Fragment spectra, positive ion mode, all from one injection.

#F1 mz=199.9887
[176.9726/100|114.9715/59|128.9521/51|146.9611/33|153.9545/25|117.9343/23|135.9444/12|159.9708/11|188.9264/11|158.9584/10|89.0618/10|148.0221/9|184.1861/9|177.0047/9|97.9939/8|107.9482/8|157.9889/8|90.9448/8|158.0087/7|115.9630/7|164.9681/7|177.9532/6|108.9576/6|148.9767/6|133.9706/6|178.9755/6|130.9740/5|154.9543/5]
Likely inorganic or metal-containing ion. (p = 0.80). RT 639 s.

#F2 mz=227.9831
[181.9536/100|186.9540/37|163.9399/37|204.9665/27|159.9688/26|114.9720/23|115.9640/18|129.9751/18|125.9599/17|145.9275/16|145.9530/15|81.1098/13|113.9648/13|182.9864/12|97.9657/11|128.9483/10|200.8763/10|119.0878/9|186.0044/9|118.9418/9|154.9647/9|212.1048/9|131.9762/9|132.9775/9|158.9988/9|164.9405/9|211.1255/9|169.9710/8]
Likely inorganic or metal-containing ion. (p = 0.65). RT 664 s.

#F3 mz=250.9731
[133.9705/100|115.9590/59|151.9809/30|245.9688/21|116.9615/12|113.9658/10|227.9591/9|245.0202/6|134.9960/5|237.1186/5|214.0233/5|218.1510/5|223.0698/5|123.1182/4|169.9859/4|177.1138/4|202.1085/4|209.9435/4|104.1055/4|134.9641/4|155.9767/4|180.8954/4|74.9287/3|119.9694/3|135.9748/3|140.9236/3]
Likely inorganic or metal-containing ion. (p = 0.80). RT 676 s.

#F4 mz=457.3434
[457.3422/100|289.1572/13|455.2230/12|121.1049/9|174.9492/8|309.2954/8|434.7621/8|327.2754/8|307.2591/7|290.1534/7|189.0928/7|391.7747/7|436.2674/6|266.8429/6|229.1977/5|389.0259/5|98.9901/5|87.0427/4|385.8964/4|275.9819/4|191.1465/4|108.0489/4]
Ion formula probably C24H51NaO4P+. This ion alone may not settle the call. RT 693 s.

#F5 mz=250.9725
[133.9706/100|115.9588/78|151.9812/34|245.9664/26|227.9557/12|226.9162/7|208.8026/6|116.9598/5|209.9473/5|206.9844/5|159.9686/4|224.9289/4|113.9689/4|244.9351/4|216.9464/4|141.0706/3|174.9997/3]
Likely inorganic or metal-containing ion. (p = 0.80). RT 626 s.

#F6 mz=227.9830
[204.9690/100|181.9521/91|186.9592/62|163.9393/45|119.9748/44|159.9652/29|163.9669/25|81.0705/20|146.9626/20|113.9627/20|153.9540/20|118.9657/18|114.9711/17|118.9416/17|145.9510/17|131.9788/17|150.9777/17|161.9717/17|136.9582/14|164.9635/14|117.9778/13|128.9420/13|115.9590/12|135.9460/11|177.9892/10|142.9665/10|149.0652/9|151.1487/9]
Likely inorganic or metal-containing ion. (p = 0.65). RT 631 s.

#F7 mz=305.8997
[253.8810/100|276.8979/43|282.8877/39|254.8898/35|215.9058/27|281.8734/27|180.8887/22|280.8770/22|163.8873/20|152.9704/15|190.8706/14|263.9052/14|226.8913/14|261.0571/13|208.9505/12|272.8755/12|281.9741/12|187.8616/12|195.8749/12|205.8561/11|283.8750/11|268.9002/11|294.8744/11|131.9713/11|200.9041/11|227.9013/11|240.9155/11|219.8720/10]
Likely inorganic or metal-containing ion. (p = 0.65). RT 646 s.

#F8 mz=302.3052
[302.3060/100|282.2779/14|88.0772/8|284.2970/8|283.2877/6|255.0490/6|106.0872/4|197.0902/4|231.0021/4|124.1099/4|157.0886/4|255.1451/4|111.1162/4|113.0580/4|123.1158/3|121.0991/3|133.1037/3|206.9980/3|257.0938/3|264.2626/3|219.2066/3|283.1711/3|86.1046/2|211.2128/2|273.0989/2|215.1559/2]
Ion formula probably C18H40NO2+. RT 699 s.

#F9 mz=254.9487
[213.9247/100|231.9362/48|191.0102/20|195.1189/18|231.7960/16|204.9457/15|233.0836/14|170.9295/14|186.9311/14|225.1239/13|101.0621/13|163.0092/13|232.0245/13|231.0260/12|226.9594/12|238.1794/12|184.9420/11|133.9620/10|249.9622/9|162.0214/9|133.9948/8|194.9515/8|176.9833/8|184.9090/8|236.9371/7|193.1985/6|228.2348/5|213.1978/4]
Ion formula probably C7H6Cl3N2O2+. A better scan would help confirm this. Some main peaks are unassigned, so the spectrum may be mixed. RT 662 s.

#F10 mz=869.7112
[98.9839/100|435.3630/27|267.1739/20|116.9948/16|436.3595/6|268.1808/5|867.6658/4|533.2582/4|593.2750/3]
Ion formula probably C48H103O8P2+. This ion alone may not settle the call. (p = 0.76). RT 709 s.
Peak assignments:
98.9839 H4O4P+
267.1739 C19H23O+
435.3630 C31H47O+

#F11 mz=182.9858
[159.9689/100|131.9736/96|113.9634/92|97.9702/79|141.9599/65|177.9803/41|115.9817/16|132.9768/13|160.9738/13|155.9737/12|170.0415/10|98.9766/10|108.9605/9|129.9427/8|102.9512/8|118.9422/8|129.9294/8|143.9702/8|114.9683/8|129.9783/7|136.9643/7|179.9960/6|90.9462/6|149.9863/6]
Likely inorganic or metal-containing ion. (p = 0.80). RT 642 s.

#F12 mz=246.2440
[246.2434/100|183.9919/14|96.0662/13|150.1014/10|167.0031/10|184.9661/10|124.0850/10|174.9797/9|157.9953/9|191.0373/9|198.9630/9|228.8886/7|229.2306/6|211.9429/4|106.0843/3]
Ion formula probably C14H32NO2+. A better scan would help confirm this. RT 688 s.

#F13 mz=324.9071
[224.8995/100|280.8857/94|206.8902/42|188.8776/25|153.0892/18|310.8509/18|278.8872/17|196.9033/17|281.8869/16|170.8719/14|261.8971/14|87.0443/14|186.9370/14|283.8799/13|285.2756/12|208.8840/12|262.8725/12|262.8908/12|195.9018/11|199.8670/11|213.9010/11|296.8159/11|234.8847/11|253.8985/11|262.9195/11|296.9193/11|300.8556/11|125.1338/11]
Likely inorganic or metal-containing ion. (p = 0.65). RT 623 s.

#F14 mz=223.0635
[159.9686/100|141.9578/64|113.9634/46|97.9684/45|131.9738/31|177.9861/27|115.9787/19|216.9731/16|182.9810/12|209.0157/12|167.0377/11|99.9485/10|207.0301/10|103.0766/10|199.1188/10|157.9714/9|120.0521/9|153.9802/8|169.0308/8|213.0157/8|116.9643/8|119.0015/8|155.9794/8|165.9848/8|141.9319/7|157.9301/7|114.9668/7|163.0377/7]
Likely inorganic or metal-containing ion. (p = 0.80). RT 638 s.

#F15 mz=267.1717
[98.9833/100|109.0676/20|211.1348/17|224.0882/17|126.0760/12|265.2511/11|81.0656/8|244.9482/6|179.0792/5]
Ion C12H28O4P+, likely [M+H]+ of C12H27O4P; structure open. A better scan would help confirm this. (p = 0.86). RT 703 s.
Peak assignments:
98.9833 H4O4P+
Ranked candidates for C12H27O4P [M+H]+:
Tributyl phosphate, CCCCOP(=O)(OCCCC)OCCCC (28%)
Triisobutyl phosphate, CC(C)COP(=O)(OCC(C)C)OCC(C)C (3%)
not listed (69%)

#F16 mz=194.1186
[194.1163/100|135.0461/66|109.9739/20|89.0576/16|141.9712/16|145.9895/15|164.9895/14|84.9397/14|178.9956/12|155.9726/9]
The ion is C11H16NO2+. A better scan would help confirm this. Some main peaks are unassigned, so the spectrum may be mixed. RT 666 s.

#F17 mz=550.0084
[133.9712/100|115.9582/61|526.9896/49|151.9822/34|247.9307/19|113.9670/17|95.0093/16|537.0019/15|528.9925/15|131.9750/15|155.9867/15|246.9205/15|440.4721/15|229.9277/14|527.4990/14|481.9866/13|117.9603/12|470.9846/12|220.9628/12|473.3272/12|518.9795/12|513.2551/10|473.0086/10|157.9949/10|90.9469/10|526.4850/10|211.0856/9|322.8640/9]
Likely inorganic or metal-containing ion. (p = 0.65). RT 634 s.

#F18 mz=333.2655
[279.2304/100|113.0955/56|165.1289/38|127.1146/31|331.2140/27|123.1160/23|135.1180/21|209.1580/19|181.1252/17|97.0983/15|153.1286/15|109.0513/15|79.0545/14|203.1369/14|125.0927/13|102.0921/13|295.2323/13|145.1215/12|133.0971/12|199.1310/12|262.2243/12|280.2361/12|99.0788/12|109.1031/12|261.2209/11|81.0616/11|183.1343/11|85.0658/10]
By mass alone: 133.0971 C5H13N2O2+, 102.0921 C5H12NO+, 79.0545 C6H7+. No confident formula. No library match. RT 695 s.

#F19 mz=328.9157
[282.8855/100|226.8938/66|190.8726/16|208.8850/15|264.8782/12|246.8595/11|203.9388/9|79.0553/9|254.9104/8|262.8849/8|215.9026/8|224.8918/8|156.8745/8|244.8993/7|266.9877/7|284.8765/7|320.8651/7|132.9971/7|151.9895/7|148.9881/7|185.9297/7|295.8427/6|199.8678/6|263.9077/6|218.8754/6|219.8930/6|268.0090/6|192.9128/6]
Likely inorganic or metal-containing ion. (p = 0.65). RT 646 s.

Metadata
Sample origin: Homo sapiens
MS platform: maXis
Study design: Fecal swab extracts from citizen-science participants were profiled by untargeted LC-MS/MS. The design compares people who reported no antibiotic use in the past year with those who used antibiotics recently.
Method: RP C18 LC-MS/MS positive, maXis qTOF
Extract: 90% ethanol
Material: feces (swab extract)
Study: AMG 500 antibiotics 09222016
Tags: Fecal, American Gut, antibiotic
MassIVE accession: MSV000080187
